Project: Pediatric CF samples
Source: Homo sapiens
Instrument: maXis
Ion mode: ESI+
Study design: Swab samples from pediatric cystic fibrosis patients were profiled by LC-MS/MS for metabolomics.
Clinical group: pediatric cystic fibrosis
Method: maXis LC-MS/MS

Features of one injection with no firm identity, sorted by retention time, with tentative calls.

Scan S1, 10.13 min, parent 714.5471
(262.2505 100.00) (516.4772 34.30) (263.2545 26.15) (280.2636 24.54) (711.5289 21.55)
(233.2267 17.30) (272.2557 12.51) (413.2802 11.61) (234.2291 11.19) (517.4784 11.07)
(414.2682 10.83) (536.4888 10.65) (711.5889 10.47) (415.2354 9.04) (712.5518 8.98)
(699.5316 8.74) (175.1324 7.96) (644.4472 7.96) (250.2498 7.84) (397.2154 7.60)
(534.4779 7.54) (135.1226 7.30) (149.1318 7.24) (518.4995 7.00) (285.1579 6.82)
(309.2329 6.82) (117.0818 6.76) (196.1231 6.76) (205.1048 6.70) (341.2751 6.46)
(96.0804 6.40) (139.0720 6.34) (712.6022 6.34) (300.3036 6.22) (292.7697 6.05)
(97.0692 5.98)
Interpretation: Ion formula probably C40H76NO9+.

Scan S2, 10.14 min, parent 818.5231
(355.0285 100.00) [C14H11O11+] (411.0915 26.44) [C18H19O11+] (816.0599 15.73) (356.0311 14.60) (541.2242 13.59)
(815.5557 13.48) (485.1682 7.60) (412.0942 7.50) (816.5605 7.45) (597.2863 7.04)
(429.1018 6.79) [C18H21O12+] (353.0141 5.59) [C14H9O11+] (467.1550 5.39) (373.0403 5.35) [C14H13O12+] (337.0177 5.29) [C14H9O10+]
(815.0546 4.83) (727.4194 3.75) (542.2330 3.74) (309.0255 3.47) (486.1623 2.91)
(357.0333 2.90) (354.0190 2.48) (409.0732 2.25) (338.0194 2.13) (430.1021 2.02)
(374.0416 1.94) (814.5468 1.91) (468.1564 1.82) (598.2967 1.81) (413.0923 1.69)
(291.0172 1.57) (281.0275 1.40) (523.2473 1.36) (728.4312 1.35) (265.0311 1.25)
(497.2755 1.25)
Interpretation: Ion formula probably C42H76NO14+. Another ion of the same compound would help confirm this. (p = 0.84)

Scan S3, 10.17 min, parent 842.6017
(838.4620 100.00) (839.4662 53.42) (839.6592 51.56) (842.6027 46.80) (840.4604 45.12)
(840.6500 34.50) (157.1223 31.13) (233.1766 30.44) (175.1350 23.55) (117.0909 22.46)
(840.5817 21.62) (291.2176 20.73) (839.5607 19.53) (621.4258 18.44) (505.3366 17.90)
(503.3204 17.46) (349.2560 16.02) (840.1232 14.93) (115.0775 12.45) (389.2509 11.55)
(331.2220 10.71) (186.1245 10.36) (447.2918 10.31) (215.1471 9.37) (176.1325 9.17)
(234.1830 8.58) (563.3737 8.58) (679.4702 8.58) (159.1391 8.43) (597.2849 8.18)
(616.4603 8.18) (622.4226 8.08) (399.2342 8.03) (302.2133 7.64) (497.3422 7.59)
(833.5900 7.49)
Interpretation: Fragments with one fitting formula: 157.1223 C9H17O2+, 117.0909 C6H13O2+.

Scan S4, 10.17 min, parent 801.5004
(355.0288 100.00) [C14H11O11+] (411.0927 30.74) [C18H19O11+] (533.3419 23.67) (799.5366 23.00) (365.1298 19.51)
(262.2491 14.66) (620.5704 14.32) (736.5509 13.92) (356.0357 13.11) [C14H12O11+•] (797.6499 12.17)
(117.0930 11.70) (203.1302 11.50) (175.1343 11.23) (679.4467 11.16) (118.0937 10.96)
(184.0728 10.49) [C9H12O4+•] (659.4654 10.42) (228.1358 10.02) (475.2925 9.95) (737.5360 9.89)
(491.3693 9.75) [C30H51O5+] (157.1226 9.35) [C9H17O2+] (229.1413 8.74) (273.1697 8.74) [C14H25O5+] (631.3803 8.74)
(591.3936 8.67) (797.5644 8.67) (467.3649 8.34) (295.2234 8.20) (453.3515 8.07)
(636.4778 8.07) (152.1117 8.00) (279.1799 7.87) [C13H27O6+] (467.1717 7.80) (798.4578 7.80)
(235.1275 7.67)
Interpretation: Ion formula probably C42H73O14+. A better scan would help confirm this. (p = 0.83)

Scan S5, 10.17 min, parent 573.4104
(317.1711 100.00) [C17H26NaO4+] (573.4099 27.76) [C33H58NaO6+ (precursor)] (318.1734 20.15) (319.1843 13.79) (571.4516 9.06)
(151.1154 7.10) (337.1045 6.83) (570.4457 6.49) (571.3915 5.65) (131.0855 5.14) [C10H11+]
(365.1377 4.97) (199.1491 4.13) (193.0865 3.99) (207.1076 3.48) (227.1293 3.45)
(135.1129 3.35) (243.1420 3.35) (250.2582 3.35) (283.2661 3.31) (399.3098 3.21)
(511.3834 3.18) (235.0795 3.04) (125.1042 2.98) (145.0697 2.94) (317.1316 2.87)
(216.2654 2.81) (515.3813 2.81) (178.0975 2.74) (316.1645 2.71) (411.3759 2.71)
(263.1627 2.50) (147.1162 2.47) (189.0895 2.47) (291.1512 2.47) (173.1303 2.44)
(189.1606 2.44)
Interpretation: Ion formula probably C33H58NaO6+. A better scan would help confirm this. (p = 0.79)

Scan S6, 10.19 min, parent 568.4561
(195.1012 100.00) [C11H15O3+] (153.0908 30.64) [C9H13O2+] (133.1011 20.24) [C10H13+] (125.0961 17.29) [C8H13O+] (111.0826 16.80)
(81.0678 11.88) (113.0597 10.89) [C6H9O2+] (167.1079 10.82) (568.4529 10.33) [C33H62NO6+ (precursor)] (181.1248 10.26)
(277.1765 10.12) (151.1165 10.05) (183.0990 9.91) (191.1042 9.91) (159.1122 9.63)
(117.0926 9.28) (262.2655 8.86) (123.1148 8.01) (279.2484 7.66) (153.1173 7.52)
(237.1099 7.45) (552.4592 7.45) (150.0973 7.38) (315.1624 7.24) (111.0411 7.17)
(353.2555 7.17) (503.3870 7.17) (127.0793 7.03) (401.3158 7.03) (213.1607 6.96)
(241.1565 6.96) (439.3125 6.82) (139.0725 6.74) (105.0699 6.26) [C8H9+] (143.0723 6.04)
(177.0930 5.97)
Interpretation: Ion formula probably C33H62NO6+. (p = 0.54)

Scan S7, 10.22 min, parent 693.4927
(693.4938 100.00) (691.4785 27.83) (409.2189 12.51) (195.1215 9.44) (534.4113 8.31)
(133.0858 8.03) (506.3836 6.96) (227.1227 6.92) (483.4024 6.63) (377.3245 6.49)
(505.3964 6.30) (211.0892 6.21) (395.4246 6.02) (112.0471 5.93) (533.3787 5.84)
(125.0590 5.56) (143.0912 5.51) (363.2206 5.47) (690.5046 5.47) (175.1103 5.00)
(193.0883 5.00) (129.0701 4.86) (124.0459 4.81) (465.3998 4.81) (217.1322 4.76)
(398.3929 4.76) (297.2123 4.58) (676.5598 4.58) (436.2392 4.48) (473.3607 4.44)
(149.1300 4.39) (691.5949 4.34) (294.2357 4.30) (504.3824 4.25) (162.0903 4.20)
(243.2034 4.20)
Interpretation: Fragments with one fitting formula: 133.0858 C6H13O3+, 129.0701 C10H9+.

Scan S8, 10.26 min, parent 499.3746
(243.1348 100.00) [C14H20NaO2+] (499.3736 39.75) [C30H52NaO4+ (precursor)] (497.3554 26.76) (497.4268 14.81) (111.0818 11.40)
(133.1039 11.24) (273.2601 8.23) (181.1207 7.92) (161.1386 7.68) (203.1804 7.44)
(91.0553 7.36) (151.1092 7.36) [C8H16NaO+] (410.2945 7.36) (119.0864 7.13) (441.2059 7.13)
(153.1319 7.05) (343.3256 6.97) (159.1161 6.57) [C12H15+] (241.0362 6.49) (121.1018 6.41) [C9H13+]
(216.1000 5.94) (314.2533 5.86) (129.0661 5.78) (370.2453 5.70) (121.0751 5.30)
(244.1375 5.30) (144.1383 5.22) (281.2739 5.22) (255.2307 4.99) [C16H31O2+] (211.1947 4.91)
(496.4033 4.75) (209.1581 4.59) (271.1421 4.51)
Interpretation: Ion formula probably C30H52NaO4+. (p = 0.85).
Possible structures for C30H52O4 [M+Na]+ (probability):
Panaxatriol, CC1(C)CCCC(C)(C2CCC3(C)C2C(O)CC2C4(C)CCC(O)C(C)(C)C4C(O)CC23C)O1 (0.19)
other (0.81)
